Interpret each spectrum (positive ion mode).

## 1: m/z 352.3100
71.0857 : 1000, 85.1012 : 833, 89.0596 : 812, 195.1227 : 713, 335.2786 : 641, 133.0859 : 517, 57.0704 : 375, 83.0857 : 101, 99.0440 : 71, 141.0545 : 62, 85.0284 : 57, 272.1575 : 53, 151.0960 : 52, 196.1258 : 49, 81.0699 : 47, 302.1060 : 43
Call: Fragments with one fitting formula: 133.0859 C6H13O3+, 89.0596 C4H9O2+, 85.1012 C6H13+, 85.0284 C4H5O2+, 83.0857 C6H11+, 71.0857 C5H11+, 57.0704 C4H9+. Often a marker: 133.0859 (polyethylene glycol unit), 89.0596 (polyethylene glycol unit); isomers are possible. Retention 347 s.

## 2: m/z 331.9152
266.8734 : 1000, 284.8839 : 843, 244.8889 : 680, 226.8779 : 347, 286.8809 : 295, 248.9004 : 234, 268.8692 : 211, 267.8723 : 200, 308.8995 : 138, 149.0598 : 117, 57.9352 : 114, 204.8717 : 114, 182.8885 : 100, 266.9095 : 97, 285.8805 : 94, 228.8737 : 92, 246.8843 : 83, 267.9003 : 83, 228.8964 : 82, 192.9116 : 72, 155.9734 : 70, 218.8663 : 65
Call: Likely inorganic or metal-containing ion. Retention 719 s.

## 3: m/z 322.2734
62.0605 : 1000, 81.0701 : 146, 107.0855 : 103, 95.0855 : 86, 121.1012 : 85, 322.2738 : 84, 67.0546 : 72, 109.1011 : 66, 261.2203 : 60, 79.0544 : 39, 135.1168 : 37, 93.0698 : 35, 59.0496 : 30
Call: A weak lead: NAE 18:3, C20H35NO2, [M+H]+. Retention 331 s.
Annotated peaks: 62.0605: C2H8NO+; 67.0546: C5H7+; 81.0701: C6H9+; 95.0855: C7H11+; 107.0855: C8H11+; 109.1011: C8H13+; 121.1012: C9H13+; 261.2203: C18H29O+ (C2H7NO lost); 322.2738: C20H36NO2+ precursor

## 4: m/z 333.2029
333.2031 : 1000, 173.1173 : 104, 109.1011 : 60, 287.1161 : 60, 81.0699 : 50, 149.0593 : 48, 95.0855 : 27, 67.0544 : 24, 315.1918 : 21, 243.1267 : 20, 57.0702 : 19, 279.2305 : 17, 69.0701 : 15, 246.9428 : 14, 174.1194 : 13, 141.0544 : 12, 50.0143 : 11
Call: Best ion formula, uncertain: C18H30NaO4+. This scan alone may not settle the call. Retention 306 s.
Annotated peaks: 50.0143: C4H2+•; 57.0702: C4H9+; 67.0544: C5H7+; 69.0701: C5H9+; 81.0699: C6H9+; 95.0855: C7H11+; 109.1011: C8H13+; 141.0544: C7H9O3+; 149.0593: C9H9O2+; 173.1173: C9H17O3+; 315.1918: C18H28NaO3+ (H2O lost); 333.2031: C18H30NaO4+ precursor

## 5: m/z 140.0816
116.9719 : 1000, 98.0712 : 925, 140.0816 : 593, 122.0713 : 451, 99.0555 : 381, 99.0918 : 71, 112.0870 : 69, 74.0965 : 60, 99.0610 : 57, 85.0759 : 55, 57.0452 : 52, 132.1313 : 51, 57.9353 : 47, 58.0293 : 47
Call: The ion is C6H10N3O+. Retention 607 s.
Annotated peaks: 57.0452: C2H5N2+ (C4H5NO lost); 58.0293: C2H4NO+ (C4H6N2 lost); 85.0759: C4H9N2+ (C2HNO lost); 98.0712: C4H8N3+ (C2H2O lost); 99.0555: C4H7N2O+ (C2H3N lost); 112.0870: C5H10N3+ (CO lost); 122.0713: C6H8N3+ (H2O lost); 140.0816: C6H10N3O+ precursor

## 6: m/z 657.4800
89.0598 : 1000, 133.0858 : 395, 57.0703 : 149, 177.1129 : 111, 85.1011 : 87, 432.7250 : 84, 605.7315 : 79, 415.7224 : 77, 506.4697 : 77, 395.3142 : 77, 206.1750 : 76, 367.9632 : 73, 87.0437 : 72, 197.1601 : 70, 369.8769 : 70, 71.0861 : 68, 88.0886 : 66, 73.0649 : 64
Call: Tentatively CCCCCCCCCCCOCCOCCOCCOCCOCCOCCOCCOCCOCCOCCOCCO or a related isomer (C33H68O12, [M+H]+). Likely class: Organooxygen compounds. Retention 393 s.
Candidates for C33H68O12 [M+H]+, with the chance of each: 0.61 CCCCCCCCCCCOCCOCCOCCOCCOCCOCCOCCOCCOCCOCCOCCO; 0.39 something else
Annotated peaks: 57.0703: C4H9+; 71.0861: C5H11+; 73.0649: C4H9O+; 85.1011: C6H13+; 87.0437: C4H7O2+; 89.0598: C4H9O2+; 133.0858: C6H13O3+; 177.1129: C8H17O4+

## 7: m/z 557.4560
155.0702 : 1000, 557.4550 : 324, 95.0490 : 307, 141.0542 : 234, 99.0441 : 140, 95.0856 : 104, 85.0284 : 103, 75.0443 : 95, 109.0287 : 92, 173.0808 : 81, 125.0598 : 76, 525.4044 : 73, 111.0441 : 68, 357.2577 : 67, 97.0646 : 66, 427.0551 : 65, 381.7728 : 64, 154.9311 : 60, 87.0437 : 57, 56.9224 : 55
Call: Best ion formula, uncertain: C36H61O4+. Retention 376 s.
Annotated peaks: 75.0443: C3H7O2+; 85.0284: C4H5O2+; 87.0437: C4H7O2+; 95.0490: C6H7O+; 95.0856: C7H11+; 97.0646: C6H9O+; 99.0441: C5H7O2+; 109.0287: C6H5O2+; 111.0441: C6H7O2+; 125.0598: C7H9O2+; 141.0542: C7H9O3+; 155.0702: C8H11O3+; 173.0808: C8H13O4+; 557.4550: C36H61O4+ precursor

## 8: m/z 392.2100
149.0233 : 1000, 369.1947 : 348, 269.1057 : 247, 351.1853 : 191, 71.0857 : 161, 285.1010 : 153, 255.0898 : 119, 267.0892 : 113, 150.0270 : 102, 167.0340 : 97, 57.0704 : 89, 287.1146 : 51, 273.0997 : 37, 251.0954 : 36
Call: Fragments with one fitting formula: 71.0857 C5H11+, 57.0704 C4H9+. Retention 335 s.

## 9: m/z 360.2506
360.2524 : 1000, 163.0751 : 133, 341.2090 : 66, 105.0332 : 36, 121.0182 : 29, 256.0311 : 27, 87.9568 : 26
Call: Probably NAE 18:3;O, C20H35NO3, as [M+Na]+. Another ion of the same compound would help confirm this. Retention 338 s.
Annotated peaks: 105.0332: C7H5O+; 163.0751: C10H11O2+; 360.2524: C20H35NNaO3+ precursor

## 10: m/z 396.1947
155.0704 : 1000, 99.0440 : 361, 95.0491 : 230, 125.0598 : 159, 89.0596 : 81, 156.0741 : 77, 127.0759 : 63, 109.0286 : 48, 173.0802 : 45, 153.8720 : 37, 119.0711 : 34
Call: Tentative formulas, best first: C19H30N3O4S+ (score 0.35, explains 89%). Fragments with one fitting formula: 155.0704 C8H11O3+, 127.0759 C7H11O2+, 125.0598 C7H9O2+, 95.0491 C6H7O+, 89.0596 C4H9O2+. Retention 396 s.

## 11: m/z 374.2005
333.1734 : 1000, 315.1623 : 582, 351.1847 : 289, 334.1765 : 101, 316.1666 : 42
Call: Tentative formulas, best first: C18H32NO5S+ (score 0.11, explains 55%). Retention 357 s.

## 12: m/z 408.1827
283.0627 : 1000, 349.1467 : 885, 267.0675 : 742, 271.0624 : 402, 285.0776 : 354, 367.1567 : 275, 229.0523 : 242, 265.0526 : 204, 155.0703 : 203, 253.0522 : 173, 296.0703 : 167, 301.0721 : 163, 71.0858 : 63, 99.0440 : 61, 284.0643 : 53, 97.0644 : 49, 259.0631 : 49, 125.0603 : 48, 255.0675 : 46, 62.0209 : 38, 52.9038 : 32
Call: Tentative formulas, best first: C21H30NO5S+ (score 0.18, explains 84%). Fragments with one fitting formula: 155.0703 C8H11O3+, 71.0858 C5H11+. Retention 334 s.

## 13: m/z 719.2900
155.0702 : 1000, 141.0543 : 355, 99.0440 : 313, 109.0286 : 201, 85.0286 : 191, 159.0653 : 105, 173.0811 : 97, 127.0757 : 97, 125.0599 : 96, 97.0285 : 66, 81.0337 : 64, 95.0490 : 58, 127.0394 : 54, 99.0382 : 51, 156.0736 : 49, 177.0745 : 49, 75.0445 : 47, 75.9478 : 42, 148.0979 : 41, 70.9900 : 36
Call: Tentative formulas, best first: C36H47O15+ (score 0.63, explains 81%). If right, neutral C36H46O15, [M+H]+. If C36H47O15+: peaks explained: 173.0811 C8H13O4+, 159.0653 C7H11O4+, 155.0702 C8H11O3+, 141.0543 C7H9O3+, 127.0757 C7H11O2+, 127.0394 C6H7O3+, 125.0599 C7H9O2+, 109.0286 C6H5O2+, 99.0440 C5H7O2+, 97.0285 C5H5O2+, 95.0490 C6H7O+, 85.0286 C4H5O2+, 81.0337 C5H5O+, 75.0445 C3H7O2+. Retention 318 s.

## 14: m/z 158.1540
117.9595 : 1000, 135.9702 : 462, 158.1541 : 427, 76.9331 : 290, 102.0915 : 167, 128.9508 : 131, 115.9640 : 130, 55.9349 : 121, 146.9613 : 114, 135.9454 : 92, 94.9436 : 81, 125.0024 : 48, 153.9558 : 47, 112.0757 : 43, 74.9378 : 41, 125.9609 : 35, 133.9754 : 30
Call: Ion C9H20NO+, likely [M+H]+ of C9H19NO; structure open. Much of the strong signal is not assigned to this ion. Retention 438 s.

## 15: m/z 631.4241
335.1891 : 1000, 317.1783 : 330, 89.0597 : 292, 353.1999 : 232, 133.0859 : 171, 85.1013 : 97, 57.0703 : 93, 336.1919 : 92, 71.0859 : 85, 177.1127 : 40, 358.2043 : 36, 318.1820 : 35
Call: Fragments with one fitting formula: 133.0859 C6H13O3+, 89.0597 C4H9O2+, 85.1013 C6H13+, 71.0859 C5H11+, 57.0703 C4H9+. Often a marker: 133.0859 (polyethylene glycol unit), 89.0597 (polyethylene glycol unit); isomers are possible. Retention 375 s.

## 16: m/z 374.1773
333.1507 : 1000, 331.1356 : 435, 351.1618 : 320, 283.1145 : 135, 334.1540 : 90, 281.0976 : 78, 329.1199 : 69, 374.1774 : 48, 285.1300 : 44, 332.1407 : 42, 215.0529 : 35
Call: Likely metal adduct ion. Retention 375 s.

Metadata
Organism or sample type: Homo sapiens
Instrument: Q Exactive
Material: saliva
Time: 16:00 h
Extract: 80% methanol
Dataset: SEED - Saliva Dataset
